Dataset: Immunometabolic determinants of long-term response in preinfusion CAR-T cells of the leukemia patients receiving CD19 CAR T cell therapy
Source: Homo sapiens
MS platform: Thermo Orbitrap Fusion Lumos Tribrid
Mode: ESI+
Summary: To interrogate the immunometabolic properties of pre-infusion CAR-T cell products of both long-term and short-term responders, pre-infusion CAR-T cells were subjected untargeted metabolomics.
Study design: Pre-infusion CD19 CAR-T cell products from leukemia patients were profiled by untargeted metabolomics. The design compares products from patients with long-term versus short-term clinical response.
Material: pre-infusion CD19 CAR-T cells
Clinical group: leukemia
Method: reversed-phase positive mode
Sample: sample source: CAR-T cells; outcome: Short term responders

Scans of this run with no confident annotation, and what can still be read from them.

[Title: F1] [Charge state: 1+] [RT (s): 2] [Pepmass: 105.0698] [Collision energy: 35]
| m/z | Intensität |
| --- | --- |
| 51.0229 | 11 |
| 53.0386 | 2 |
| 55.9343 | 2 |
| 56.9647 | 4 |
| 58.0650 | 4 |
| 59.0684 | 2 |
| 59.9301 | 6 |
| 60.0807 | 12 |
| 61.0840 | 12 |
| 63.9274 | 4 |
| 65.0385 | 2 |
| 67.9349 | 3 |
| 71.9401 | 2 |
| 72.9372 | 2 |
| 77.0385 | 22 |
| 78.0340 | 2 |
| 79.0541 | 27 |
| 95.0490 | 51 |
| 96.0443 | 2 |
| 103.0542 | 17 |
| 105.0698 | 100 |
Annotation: Composition C8H9+; not identified further.

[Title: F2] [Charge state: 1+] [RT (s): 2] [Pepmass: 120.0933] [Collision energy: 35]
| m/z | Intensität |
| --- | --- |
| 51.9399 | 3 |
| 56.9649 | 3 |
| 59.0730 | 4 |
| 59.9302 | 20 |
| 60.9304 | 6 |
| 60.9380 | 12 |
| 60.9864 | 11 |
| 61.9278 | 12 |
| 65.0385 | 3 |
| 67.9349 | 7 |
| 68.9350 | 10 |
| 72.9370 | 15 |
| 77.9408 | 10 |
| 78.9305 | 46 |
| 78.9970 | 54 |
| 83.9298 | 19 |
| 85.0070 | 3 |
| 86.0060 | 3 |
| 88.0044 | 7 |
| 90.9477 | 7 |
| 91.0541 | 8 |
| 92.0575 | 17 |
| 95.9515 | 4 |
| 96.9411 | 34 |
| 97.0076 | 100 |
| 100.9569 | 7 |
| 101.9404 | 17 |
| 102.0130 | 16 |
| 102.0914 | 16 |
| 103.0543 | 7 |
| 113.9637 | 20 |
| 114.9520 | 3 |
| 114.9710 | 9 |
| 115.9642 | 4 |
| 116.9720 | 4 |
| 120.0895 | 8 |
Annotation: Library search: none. No confident formula. Fragments with one fitting formula: 91.0541 C7H7+.

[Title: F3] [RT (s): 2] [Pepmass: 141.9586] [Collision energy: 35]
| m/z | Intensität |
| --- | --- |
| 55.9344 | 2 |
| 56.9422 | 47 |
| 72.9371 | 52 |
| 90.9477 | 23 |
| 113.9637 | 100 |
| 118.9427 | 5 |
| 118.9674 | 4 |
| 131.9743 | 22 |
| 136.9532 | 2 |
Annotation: Likely inorganic or metal-containing ion. (p = 0.80)

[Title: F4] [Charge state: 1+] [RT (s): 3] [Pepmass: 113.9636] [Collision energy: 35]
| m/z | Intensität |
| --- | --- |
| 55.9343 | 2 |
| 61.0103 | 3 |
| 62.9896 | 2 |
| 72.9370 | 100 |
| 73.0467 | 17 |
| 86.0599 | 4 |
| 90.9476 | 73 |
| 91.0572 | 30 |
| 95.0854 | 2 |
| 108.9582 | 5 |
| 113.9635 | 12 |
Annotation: Likely iron adduct ion: FeC2H4NO+. (p = 0.97)

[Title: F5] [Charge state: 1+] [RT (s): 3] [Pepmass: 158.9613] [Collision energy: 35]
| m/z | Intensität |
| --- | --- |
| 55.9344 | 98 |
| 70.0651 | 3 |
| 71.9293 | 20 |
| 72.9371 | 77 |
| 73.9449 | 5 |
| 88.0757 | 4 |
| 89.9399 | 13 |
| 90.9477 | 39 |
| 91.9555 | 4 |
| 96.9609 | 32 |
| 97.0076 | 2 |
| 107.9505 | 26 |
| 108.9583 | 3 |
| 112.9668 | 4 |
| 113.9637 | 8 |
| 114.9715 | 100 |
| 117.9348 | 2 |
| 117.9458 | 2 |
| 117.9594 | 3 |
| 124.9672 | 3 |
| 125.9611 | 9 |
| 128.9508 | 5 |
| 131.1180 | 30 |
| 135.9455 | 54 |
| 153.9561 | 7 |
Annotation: Likely iron adduct ion: FeC3H5NO3+. (p = 0.97)

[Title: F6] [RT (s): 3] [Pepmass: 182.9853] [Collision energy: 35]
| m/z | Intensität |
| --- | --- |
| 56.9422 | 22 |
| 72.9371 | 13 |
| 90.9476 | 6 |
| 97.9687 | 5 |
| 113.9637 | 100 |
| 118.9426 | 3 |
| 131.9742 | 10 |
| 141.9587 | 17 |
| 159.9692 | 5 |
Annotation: Likely inorganic or metal-containing ion. (p = 0.80)

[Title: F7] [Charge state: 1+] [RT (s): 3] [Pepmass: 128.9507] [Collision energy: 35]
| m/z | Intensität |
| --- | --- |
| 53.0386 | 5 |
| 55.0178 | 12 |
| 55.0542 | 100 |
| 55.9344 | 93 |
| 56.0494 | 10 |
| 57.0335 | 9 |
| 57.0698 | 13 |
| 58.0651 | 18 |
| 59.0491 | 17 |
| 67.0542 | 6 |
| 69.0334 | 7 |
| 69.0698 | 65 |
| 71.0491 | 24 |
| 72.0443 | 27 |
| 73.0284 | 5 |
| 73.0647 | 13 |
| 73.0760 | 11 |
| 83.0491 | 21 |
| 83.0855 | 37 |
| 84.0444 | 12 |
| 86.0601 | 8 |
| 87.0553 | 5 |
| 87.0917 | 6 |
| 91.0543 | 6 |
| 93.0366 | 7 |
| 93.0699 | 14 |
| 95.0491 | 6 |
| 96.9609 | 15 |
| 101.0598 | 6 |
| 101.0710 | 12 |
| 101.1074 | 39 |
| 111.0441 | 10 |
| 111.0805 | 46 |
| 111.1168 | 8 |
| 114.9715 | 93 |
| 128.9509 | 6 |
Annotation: Ion formula probably C2H3Cl2O2+. This spectrum alone may not be enough to confirm it. Much of the strong signal is not assigned to this ion. The spectrum may be mixed.

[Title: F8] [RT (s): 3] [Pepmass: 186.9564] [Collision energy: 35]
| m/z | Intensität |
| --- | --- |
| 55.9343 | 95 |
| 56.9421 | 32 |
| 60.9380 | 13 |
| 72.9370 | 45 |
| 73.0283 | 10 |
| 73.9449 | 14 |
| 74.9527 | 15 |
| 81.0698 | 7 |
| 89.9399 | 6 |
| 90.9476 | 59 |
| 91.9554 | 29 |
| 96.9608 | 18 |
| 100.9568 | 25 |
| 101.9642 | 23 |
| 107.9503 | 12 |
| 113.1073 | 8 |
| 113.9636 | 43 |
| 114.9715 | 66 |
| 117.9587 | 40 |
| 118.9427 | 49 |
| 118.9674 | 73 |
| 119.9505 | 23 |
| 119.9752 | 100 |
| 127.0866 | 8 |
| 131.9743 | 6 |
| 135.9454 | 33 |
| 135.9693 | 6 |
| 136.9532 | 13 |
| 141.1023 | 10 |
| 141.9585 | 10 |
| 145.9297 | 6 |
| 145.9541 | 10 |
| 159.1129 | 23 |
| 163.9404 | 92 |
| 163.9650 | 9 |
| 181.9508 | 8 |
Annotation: Likely inorganic or metal-containing ion. (p = 0.80)

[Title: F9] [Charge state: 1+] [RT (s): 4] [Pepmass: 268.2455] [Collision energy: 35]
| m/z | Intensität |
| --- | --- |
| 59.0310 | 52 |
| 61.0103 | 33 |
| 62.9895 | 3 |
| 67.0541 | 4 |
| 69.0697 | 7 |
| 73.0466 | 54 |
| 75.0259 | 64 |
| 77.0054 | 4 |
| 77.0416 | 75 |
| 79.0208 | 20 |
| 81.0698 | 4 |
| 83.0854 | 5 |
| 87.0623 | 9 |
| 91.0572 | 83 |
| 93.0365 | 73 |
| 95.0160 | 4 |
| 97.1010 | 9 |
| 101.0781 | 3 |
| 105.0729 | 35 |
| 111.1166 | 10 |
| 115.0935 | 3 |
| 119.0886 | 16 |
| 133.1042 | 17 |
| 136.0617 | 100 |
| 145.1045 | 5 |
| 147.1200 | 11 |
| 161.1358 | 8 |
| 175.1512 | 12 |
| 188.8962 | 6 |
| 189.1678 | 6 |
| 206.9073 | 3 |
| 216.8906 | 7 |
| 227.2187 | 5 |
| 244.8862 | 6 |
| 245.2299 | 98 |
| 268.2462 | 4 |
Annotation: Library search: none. No confident formula.

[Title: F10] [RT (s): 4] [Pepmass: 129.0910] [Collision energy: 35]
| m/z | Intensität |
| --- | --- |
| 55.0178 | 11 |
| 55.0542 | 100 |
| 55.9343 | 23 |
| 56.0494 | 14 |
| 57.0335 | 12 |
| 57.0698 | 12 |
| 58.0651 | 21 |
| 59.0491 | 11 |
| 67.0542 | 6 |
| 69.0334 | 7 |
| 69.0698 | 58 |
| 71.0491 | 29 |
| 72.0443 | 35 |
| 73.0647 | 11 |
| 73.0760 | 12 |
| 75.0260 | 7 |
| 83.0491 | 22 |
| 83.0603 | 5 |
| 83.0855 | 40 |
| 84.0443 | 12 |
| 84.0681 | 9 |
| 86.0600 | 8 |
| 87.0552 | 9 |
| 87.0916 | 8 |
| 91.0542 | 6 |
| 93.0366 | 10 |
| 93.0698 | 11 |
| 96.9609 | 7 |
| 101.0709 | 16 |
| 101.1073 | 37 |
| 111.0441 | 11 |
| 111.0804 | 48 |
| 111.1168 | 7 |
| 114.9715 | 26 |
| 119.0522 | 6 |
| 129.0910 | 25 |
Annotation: Composition C7H13O2+; not identified further. This scan alone may not settle the call. (p = 0.98) The spectrum may be mixed.
Possible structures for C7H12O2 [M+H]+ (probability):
- 5-propyloxolan-2-one, CCCC1CCC(=O)O1 (0.12)
- CC1CCC(=O)OC1C (0.07)
- 5-ethyl-3-methyloxolan-2-one, CCC1CC(C)C(=O)O1 (0.04)
- not listed (0.77)

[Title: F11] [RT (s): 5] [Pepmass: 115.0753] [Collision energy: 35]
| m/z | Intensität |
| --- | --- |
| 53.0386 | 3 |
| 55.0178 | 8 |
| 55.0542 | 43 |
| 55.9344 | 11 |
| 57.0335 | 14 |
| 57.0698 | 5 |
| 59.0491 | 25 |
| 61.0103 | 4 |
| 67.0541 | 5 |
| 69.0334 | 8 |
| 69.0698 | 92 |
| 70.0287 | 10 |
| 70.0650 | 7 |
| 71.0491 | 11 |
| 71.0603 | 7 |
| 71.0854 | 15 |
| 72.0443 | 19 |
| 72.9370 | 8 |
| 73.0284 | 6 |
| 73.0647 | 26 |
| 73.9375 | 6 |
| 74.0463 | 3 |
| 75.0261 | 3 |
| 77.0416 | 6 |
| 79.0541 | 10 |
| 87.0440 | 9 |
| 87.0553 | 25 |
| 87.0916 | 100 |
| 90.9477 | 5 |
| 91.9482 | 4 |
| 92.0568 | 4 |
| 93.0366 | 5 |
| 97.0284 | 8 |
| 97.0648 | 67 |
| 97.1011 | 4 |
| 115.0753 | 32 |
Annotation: Likely formula C6H10O2 ([M+H]+, ion C6H11O2+). (p = 0.97) The spectrum may be mixed.
Possible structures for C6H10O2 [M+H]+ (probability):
- 3-hexenoic acid, CCC=CCC(=O)O (0.10)
- 4-methyl-4-pentenoic acid, C=C(C)CCC(=O)O (0.08)
- 5-Hexanolide, CC1CCCC(=O)O1 (0.04)
- 4-ethyl-4-methyloxetan-2-one, CCC1(C)CC(=O)O1 (0.03)
- not listed (0.75)

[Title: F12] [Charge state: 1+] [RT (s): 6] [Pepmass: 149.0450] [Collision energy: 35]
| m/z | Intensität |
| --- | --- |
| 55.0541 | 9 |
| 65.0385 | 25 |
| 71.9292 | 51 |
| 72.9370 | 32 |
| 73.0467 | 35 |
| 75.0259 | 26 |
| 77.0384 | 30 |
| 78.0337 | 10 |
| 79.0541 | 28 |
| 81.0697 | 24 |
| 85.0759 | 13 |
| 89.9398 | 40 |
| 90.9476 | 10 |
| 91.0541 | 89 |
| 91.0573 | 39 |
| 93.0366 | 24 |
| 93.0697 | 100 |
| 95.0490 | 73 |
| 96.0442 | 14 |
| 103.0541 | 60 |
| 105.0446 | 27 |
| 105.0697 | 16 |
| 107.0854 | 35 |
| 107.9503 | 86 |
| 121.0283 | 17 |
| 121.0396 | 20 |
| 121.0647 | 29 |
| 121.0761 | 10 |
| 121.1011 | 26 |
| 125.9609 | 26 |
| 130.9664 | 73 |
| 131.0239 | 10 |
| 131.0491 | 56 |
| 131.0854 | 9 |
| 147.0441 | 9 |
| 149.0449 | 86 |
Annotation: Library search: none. No confident formula. Fragments with one fitting formula: 105.0446 C6H5N2+, 96.0442 C5H6NO+, 95.0490 C6H7O+, 79.0541 C6H7+, 77.0384 C6H5+. The spectrum may be mixed.

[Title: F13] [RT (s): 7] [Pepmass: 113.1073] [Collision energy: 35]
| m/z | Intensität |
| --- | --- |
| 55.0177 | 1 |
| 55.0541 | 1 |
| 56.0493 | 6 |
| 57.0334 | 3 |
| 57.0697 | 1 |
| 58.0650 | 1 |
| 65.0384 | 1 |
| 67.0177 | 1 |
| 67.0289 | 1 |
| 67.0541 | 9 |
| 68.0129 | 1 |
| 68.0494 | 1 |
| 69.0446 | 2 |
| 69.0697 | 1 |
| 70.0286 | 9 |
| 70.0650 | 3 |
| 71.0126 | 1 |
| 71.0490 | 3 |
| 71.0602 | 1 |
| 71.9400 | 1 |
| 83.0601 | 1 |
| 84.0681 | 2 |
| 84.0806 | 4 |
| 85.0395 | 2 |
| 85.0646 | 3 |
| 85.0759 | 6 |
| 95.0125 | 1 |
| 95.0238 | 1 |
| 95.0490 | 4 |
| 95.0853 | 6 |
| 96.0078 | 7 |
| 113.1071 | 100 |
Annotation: Fragment formulas: 85.0759 C4H9N2+, 67.0541 C5H7+, 56.0493 C3H6N+. Likely formula C6H12N2 ([M+H]+, ion C6H13N2+). The spectrum may be mixed.

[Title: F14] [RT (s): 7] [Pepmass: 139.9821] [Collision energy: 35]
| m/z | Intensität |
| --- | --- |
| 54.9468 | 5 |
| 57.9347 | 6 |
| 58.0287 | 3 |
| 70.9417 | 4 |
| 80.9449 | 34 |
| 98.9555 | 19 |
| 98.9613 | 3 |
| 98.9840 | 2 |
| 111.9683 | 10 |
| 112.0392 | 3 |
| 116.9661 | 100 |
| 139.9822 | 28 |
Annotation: Likely inorganic or metal-containing ion. (p = 0.80) The spectrum may be mixed.

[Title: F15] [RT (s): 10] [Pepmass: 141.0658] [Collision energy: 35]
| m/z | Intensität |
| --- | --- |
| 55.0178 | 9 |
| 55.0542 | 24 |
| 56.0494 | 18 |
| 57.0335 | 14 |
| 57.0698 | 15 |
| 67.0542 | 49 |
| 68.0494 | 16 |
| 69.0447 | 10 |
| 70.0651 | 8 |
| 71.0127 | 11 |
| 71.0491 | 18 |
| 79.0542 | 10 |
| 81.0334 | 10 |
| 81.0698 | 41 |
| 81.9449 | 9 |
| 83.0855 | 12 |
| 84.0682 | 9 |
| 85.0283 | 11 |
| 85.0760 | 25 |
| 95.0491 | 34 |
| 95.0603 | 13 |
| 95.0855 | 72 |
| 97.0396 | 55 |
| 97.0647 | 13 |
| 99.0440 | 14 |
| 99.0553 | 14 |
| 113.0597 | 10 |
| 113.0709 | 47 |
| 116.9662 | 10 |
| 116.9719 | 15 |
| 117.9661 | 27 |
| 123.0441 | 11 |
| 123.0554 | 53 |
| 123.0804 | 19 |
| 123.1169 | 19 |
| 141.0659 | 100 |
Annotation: Fragments: 123.0554 C6H7N2O+, 113.0709 C5H9N2O+, 97.0396 C4H5N2O+, 85.0760 C4H9N2+, 67.0542 C5H7+, 55.0542 C4H7+. Composition C6H9N2O2+; not identified further. (p = 0.95) The spectrum may be mixed.

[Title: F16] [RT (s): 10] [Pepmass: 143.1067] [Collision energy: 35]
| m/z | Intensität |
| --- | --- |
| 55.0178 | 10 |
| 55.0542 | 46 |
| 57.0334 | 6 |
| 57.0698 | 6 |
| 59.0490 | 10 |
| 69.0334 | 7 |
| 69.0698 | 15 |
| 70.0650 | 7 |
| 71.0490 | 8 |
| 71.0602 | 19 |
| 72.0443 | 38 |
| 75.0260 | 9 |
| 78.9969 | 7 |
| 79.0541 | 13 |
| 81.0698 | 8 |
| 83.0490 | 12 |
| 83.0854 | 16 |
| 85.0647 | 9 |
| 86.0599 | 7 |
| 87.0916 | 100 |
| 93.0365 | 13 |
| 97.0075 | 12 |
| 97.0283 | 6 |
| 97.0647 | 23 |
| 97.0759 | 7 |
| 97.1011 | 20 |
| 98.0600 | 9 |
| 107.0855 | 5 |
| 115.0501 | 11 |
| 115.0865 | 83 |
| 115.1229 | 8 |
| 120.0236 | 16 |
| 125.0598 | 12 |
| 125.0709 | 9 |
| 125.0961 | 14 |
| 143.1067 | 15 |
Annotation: Peaks explained: 97.0647 C6H9O+, 55.0542 C4H7+. Likely formula C8H14O2 ([M+H]+, ion C8H15O2+). Much of the strong signal is not assigned to this ion. The spectrum may be mixed.
